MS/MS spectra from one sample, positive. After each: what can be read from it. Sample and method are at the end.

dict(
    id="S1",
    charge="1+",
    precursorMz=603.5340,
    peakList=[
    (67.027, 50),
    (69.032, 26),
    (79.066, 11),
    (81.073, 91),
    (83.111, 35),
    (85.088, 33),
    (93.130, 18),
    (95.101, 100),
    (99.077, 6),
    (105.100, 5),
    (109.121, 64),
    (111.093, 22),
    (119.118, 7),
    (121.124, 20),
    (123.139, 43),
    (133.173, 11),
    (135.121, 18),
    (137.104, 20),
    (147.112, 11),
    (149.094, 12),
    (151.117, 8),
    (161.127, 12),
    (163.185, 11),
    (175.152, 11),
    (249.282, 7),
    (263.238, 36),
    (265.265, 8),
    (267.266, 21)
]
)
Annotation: Tentative composition C39H71O4+. Retention time: 1489 s.

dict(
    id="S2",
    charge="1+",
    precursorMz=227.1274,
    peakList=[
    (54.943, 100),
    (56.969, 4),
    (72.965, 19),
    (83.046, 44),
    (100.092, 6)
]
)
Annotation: Tentative composition C12H19O4+. This scan alone may not settle the call. Some main peaks are unassigned, so the spectrum may be mixed. Retention time: 1489 s.

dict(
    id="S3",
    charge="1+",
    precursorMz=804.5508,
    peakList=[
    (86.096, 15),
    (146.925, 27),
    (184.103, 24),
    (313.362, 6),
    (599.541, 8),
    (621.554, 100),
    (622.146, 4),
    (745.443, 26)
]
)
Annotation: Tentative composition C46H79NO8P+. This scan alone may not settle the call. Retention time: 1489 s.

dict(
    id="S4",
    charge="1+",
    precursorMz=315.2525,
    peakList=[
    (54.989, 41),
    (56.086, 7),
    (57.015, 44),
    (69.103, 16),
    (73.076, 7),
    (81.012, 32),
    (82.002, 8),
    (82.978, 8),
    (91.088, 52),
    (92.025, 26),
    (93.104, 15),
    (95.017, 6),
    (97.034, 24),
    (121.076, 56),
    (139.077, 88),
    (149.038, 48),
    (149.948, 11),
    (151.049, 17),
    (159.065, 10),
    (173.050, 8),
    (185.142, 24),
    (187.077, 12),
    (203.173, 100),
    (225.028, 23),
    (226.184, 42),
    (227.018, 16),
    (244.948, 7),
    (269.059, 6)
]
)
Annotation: Formula: undetermined. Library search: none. Retention time: 1490 s.

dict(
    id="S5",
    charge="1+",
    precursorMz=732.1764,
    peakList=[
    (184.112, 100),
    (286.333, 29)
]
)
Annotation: Formula candidates: C33H34NO18+ (49% of fragment height). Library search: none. Retention time: 1490 s.

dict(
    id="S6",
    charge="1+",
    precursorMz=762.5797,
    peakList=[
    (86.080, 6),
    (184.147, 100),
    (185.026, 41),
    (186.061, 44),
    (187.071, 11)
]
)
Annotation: Tentative composition C45H81NO6P+. Another ion of the same compound would help confirm this. Retention time: 1490 s.

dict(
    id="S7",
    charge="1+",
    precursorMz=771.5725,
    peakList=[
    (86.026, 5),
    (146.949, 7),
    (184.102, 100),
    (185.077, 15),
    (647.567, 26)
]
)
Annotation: Ion formula C43H81NO8P+; adduct and structure open. What was isolated is the M+1 isotope of that ion. Retention time: 1491 s.

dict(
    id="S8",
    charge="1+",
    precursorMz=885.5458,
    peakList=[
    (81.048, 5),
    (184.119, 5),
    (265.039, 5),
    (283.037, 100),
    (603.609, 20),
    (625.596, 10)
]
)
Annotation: Ion formula C45H83NaO13P+; adduct and structure open. This scan alone may not settle the call. Retention time: 1491 s.

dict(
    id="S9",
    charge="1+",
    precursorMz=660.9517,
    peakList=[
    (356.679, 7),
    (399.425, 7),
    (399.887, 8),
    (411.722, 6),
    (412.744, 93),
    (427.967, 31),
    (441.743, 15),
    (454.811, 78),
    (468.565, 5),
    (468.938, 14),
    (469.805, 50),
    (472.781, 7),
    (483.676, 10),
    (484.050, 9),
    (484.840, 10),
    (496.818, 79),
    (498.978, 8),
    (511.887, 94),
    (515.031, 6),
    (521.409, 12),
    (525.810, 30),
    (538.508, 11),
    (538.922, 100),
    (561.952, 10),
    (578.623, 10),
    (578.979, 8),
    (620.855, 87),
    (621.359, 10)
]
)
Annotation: Reads as inorganic or metal-containing ion. (p = 0.65). Retention time: 1491 s.

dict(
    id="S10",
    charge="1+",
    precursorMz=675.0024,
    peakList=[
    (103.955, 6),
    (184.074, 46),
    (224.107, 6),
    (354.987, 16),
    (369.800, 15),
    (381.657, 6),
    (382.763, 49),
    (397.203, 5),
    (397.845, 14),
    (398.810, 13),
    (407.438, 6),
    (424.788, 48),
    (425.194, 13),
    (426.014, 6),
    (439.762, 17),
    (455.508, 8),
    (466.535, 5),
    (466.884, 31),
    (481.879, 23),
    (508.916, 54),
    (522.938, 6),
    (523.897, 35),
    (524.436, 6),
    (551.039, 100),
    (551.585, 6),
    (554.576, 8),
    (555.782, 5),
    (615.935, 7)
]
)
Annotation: Reads as inorganic or metal-containing ion. (p = 0.65). Retention time: 1491 s.

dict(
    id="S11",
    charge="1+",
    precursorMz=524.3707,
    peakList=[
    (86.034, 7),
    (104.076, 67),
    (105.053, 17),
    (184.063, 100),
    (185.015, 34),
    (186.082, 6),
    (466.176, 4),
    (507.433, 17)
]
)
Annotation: Ion formula C26H55NO7P+; adduct and structure open. This scan alone may not settle the call. Retention time: 1491 s.

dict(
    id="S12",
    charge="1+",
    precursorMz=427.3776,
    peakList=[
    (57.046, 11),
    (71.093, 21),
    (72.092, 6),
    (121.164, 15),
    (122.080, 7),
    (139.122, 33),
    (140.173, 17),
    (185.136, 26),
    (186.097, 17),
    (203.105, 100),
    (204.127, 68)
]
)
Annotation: Ion formula C26H51O4+; adduct and structure open. This scan alone may not settle the call. Some main peaks are unassigned, so the spectrum may be mixed. Retention time: 1492 s.

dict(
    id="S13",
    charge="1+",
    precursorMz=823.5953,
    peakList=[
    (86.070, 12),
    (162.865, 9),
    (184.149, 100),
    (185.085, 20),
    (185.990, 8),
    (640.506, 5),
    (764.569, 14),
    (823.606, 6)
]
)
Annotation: Ion formula C46H84N2O8P+; adduct and structure open. This scan alone may not settle the call. Some main peaks are unassigned, so the spectrum may be mixed. Retention time: 1493 s.

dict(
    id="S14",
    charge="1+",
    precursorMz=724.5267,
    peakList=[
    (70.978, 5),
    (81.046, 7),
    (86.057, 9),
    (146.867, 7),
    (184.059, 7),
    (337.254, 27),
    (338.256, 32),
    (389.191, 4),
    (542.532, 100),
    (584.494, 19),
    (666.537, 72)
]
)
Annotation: Tentative composition C41H75NO7P+. This scan alone may not settle the call. Retention time: 1494 s.

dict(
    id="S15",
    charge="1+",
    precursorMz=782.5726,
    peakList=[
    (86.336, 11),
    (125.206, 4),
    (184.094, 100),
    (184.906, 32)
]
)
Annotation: Tentative composition C44H81NO8P+. This scan alone may not settle the call. Retention time: 1494 s.

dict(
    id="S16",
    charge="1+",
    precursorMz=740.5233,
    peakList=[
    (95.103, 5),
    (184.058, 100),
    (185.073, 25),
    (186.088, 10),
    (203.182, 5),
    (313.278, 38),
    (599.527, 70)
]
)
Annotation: Ion formula C41H75NO8P+; adduct and structure open. Retention time: 1494 s.

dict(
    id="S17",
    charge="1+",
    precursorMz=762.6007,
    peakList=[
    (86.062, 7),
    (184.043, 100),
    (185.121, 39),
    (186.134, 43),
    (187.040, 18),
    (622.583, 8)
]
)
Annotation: Tentative composition C42H85NO8P+. Retention time: 1494 s.

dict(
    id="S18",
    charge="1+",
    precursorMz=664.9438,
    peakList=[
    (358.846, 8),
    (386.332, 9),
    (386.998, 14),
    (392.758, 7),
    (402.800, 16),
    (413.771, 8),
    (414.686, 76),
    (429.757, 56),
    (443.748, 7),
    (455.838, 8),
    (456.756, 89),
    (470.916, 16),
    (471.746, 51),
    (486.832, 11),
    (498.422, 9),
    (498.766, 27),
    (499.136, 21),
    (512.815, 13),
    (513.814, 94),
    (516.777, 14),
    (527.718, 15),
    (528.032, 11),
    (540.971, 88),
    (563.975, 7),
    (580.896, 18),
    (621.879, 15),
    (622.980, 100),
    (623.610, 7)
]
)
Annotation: Reads as inorganic or metal-containing ion. (p = 0.65). Retention time: 1494 s.

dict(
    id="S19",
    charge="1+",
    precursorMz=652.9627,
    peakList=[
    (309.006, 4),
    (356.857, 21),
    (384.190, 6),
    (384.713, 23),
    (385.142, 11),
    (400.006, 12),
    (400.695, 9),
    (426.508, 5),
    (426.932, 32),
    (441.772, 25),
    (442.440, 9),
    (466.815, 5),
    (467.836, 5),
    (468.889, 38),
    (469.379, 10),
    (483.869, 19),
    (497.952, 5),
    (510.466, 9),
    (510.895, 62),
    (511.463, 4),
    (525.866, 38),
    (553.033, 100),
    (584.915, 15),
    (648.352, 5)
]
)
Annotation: Reads as inorganic or metal-containing ion. (p = 0.65). Retention time: 1495 s.

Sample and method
Species: Homo sapiens
MS platform: Orbitrap Eclipse
Sample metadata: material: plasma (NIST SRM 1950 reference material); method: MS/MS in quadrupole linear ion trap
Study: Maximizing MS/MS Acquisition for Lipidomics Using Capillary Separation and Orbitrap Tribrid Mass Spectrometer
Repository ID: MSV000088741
